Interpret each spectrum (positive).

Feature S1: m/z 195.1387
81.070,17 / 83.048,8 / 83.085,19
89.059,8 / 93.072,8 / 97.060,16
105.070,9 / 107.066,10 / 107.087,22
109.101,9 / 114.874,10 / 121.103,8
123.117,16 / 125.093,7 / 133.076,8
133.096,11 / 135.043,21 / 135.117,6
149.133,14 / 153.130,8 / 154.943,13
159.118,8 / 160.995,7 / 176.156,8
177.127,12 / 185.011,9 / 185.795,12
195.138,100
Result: Tentative composition C12H19O2+. Retention time: 4.0 min.

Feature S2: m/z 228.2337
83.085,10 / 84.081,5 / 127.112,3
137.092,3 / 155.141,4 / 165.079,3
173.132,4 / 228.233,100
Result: By mass alone: 127.112 C8H15O+, 84.081 C5H10N+. Often a marker: 84.081 (lysine or pipecolate immonium); isomers are possible. Formula: undetermined. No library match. Retention time: 7.2 min.

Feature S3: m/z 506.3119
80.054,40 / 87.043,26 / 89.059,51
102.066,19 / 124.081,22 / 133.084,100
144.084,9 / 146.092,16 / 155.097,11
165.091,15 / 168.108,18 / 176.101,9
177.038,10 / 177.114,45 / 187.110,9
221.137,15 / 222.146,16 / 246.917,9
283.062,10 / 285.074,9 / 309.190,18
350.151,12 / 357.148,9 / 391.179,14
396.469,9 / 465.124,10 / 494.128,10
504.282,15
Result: By mass alone: 165.091 C10H13O2+, 146.092 C5H12N3O2+, 89.059 C4H9O2+, 87.043 C4H7O2+. Often a marker: 89.059 (polyethylene glycol unit); isomers are possible. Formula: undetermined. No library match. Retention time: 3.7 min.

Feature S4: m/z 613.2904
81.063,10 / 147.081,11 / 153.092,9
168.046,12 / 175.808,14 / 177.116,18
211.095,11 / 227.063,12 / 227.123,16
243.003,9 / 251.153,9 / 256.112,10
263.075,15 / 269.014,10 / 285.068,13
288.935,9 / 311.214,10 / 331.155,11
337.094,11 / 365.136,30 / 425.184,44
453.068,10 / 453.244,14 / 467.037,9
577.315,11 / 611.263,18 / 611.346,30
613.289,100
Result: Neutral losses: HCl to 577.315. By mass alone: 153.092 C9H13O2+. Formula: undetermined. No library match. Retention time: 5.0 min.

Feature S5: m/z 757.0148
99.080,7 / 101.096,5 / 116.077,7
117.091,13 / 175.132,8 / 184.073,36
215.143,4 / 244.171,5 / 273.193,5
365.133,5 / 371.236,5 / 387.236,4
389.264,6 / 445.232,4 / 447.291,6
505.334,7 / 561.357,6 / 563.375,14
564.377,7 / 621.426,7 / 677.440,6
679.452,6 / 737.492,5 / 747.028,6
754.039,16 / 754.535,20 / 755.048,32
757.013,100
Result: By mass alone: 101.096 C6H13O+. Formula: undetermined. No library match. Retention time: 8.4 min.

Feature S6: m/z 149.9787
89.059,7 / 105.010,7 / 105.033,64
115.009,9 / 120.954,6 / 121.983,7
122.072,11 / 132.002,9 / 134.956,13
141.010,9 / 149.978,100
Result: Neutral losses: CO to 121.983. Formula: undetermined. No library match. Retention time: 1.5 min.

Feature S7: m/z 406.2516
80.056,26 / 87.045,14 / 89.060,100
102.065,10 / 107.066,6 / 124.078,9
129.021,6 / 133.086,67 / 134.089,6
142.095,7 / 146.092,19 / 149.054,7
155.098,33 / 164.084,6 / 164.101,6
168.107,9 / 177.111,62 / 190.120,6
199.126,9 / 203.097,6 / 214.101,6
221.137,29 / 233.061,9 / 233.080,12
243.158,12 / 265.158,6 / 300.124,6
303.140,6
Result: By mass alone: 133.086 C6H13O3+, 102.065 C3H8N3O+, 89.060 C4H9O2+. Often a marker: 133.086 (polyethylene glycol unit), 89.060 (polyethylene glycol unit); isomers are possible. Formula: undetermined. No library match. Retention time: 3.1 min.

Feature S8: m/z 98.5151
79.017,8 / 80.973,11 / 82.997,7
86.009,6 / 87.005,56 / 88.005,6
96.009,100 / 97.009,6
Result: Formula: undetermined. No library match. Retention time: 12.3 min.

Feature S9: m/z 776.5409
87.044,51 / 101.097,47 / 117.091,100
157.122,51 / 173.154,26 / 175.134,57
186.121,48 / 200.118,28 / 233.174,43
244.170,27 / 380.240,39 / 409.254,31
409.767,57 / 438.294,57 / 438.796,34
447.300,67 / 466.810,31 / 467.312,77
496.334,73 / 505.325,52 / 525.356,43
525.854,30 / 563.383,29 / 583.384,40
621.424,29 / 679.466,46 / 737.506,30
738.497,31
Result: By mass alone: 173.154 C10H21O2+, 87.044 C4H7O2+. Formula: undetermined. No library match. Retention time: 9.8 min.

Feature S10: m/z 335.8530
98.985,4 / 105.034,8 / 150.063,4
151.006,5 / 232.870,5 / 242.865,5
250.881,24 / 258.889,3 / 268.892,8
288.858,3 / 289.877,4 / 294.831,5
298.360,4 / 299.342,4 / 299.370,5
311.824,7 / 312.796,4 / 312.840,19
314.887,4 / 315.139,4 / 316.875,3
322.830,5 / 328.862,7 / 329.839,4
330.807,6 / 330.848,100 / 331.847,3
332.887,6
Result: Likely inorganic or metal-containing ion. Retention time: 11.2 min.

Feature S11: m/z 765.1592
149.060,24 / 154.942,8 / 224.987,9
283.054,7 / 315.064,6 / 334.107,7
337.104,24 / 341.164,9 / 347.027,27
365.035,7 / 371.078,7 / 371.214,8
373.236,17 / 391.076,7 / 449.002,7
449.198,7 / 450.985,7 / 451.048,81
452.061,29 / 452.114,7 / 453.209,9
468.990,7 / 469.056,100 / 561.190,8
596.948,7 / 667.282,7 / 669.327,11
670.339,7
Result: Tentative composition C37H37N2O10S3+. Retention time: 5.4 min.
Candidates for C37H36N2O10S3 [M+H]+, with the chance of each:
Fast green FCF, CCN(Cc1cccc(S(=O)(=O)O)c1)c1ccc(C(=C2C=CC(=[N+](CC)Cc3cccc(S(=O)(=O)O)c3)C=C2)c2ccc(O)cc2S(=O)(=O)[O-])cc1 (10%)
not listed (90%)
Fragment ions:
149.060 C9H9O2+
334.107 C20H16NO4+

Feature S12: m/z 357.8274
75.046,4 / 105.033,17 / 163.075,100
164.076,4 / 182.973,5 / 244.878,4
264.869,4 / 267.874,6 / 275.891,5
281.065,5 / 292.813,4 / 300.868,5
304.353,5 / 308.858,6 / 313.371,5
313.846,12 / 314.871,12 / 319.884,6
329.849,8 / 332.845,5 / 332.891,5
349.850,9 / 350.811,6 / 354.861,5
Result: Likely inorganic or metal-containing ion. Retention time: 11.5 min.

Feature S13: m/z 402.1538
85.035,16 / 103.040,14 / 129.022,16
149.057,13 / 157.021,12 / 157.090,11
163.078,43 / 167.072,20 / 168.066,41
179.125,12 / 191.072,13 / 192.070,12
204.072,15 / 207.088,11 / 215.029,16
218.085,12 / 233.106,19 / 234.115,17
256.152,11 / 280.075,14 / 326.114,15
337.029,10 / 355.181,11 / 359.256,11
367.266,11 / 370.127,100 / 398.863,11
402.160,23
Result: Neutral losses: CH4O to 370.127. Formula: undetermined. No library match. Retention time: 3.1 min.

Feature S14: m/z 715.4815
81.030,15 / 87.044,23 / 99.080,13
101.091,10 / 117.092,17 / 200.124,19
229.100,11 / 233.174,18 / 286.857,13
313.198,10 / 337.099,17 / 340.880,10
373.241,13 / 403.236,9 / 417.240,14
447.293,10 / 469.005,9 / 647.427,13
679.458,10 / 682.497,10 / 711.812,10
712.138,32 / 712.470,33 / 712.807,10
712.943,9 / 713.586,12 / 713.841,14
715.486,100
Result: Neutral losses: 2 H2O to 679.458. By mass alone: 87.044 C4H7O2+. Formula: undetermined. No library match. Retention time: 10.7 min.

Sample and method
Species: Homo sapiens
Acquired on: maXis
Material: feces
Project: Danone fermentation study
Tags: fecal, fermentation, fermented foods
